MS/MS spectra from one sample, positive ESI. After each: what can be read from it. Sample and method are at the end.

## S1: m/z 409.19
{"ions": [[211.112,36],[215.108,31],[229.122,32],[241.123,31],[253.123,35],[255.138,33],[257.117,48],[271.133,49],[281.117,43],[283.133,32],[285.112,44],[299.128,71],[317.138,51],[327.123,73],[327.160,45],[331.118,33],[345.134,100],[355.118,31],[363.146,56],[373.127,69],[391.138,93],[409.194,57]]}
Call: Likely calcium adduct ion: CaC17H36NO5Cl+. Estimated probability 0.71. It comes off at 4.4 min.

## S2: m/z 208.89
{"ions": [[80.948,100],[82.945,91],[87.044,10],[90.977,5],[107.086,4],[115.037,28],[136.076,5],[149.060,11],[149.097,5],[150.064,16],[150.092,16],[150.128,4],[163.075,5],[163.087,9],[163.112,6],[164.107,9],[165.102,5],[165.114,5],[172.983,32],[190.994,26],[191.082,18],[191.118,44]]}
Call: Likely inorganic or metal-containing ion. This scan alone may not settle the call. Estimated probability 0.75. It comes off at 0.6 min.

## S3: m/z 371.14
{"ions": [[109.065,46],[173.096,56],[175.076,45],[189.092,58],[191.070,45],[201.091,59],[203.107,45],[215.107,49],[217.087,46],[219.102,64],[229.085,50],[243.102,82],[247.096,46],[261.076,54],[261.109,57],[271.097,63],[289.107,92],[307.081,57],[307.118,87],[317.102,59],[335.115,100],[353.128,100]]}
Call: Likely calcium adduct ion: CaC13H31O7S+. Estimated probability 0.52. It comes off at 2.9 min.

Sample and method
Source given for the study: environmental samples
Acquired on: Q Exactive
This injection: material: seawater dissolved organic matter; method: C18 reverse phase, positive ESI, Q Exactive; extract: PPL solid-phase extraction, methanol elution
Study: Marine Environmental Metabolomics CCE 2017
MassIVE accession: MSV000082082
